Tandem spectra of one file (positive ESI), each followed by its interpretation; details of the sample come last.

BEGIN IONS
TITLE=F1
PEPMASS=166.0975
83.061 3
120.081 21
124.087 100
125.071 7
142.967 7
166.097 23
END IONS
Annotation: C8H12N3O+; most likely C8H11N3O as [M+H]+. No structure assigned. RT 2077 s.
Assigned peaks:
- 124.087: C6H10N3+
- 125.071: C6H9N2O+
- 166.097: C8H12N3O+ precursor

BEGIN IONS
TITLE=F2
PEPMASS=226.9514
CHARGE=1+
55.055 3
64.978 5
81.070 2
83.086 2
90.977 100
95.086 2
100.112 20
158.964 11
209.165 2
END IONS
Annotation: Reads as salt cluster ion (C3H3O6Na4+). RT 2077 s.

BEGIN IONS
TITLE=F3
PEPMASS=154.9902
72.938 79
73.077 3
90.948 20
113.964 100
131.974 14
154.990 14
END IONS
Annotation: Reads as inorganic or metal-containing ion. RT 2078 s.

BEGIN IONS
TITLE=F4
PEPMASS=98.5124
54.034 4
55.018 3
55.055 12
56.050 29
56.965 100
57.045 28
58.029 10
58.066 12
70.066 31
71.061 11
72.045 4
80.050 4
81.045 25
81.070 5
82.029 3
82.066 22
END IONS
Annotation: Unassigned. RT 2078 s.

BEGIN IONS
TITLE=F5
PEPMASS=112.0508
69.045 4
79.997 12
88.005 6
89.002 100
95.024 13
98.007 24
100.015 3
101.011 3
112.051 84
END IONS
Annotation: Best ion formula, uncertain: C4H6N3O+. Some main peaks are unassigned, so the spectrum may be mixed. RT 2078 s.

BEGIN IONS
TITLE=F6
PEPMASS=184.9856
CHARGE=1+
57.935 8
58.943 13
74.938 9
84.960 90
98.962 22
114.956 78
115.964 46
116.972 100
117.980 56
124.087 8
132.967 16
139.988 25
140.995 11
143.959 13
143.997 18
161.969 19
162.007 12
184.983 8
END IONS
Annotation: Reads as inorganic or metal-containing ion. RT 2079 s.

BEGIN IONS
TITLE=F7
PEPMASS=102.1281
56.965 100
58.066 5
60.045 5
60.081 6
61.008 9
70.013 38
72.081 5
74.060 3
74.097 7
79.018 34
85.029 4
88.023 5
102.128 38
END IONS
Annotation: By mass alone: 74.097 C4H12N+, 72.081 C4H10N+, 60.081 C3H10N+. RT 2079 s.

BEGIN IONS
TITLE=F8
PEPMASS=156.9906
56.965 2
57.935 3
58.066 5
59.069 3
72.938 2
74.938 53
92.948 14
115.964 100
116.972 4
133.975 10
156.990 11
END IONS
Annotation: Reads as inorganic or metal-containing ion. RT 2079 s.

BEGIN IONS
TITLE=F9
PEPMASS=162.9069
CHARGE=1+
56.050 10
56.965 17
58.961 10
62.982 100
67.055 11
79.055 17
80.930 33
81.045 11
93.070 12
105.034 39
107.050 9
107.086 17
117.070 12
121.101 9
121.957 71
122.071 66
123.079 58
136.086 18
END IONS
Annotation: Unassigned. RT 2079 s.

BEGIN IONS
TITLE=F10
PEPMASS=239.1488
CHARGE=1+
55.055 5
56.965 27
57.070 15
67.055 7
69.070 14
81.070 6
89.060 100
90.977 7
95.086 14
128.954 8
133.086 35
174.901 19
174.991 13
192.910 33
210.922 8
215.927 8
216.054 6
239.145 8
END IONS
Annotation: Tentatively pentaethylene glycol, OCCOCCOCCOCCOCCO or a related isomer (C10H22O6, [M+H]+). RT 2080 s.
Candidates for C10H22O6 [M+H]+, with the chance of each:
- pentaethylene glycol, OCCOCCOCCOCCOCCO: 31%
- none of these: 69%
Assigned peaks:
- 55.055: C4H7+
- 57.070: C4H9+
- 67.055: C5H7+
- 69.070: C5H9+
- 81.070: C6H9+
- 89.060: C4H9O2+
- 95.086: C7H11+
- 133.086: C6H13O3+

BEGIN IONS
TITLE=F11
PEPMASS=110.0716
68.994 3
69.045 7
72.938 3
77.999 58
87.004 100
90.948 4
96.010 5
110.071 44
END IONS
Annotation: Best ion formula, uncertain: C5H8N3+. The call may need more than this one scan. Some main peaks are unassigned, so the spectrum may be mixed. RT 2081 s.

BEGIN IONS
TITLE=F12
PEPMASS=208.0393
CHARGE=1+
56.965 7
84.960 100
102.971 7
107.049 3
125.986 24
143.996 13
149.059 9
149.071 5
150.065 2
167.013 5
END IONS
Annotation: Reads as inorganic or metal-containing ion. RT 2081 s.

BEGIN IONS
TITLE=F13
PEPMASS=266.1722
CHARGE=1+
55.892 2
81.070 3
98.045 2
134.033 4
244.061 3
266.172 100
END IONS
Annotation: Ion formula C13H25NNaO3+; adduct and structure open. This ion alone may not settle the call. RT 2081 s.

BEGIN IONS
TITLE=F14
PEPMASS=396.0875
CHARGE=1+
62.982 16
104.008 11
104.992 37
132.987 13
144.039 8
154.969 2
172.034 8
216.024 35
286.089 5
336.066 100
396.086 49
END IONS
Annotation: Neutral losses: C2H4O2 to 336.066, C6H12O6 to 216.024. RT 2081 s.

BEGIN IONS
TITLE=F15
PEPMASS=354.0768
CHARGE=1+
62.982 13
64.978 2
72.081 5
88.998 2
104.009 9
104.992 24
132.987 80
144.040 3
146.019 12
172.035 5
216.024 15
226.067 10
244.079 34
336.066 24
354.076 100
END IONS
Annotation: Neutral losses: H2O to 336.066. By mass alone: 72.081 C4H10N+. RT 2082 s.

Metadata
Acquired on: Q Exactive Plus
Run type: blank
Title: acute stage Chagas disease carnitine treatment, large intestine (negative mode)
Tags: Chagas disease, acute stage, Trypanosoma cruzi, carnitine, benznidazole
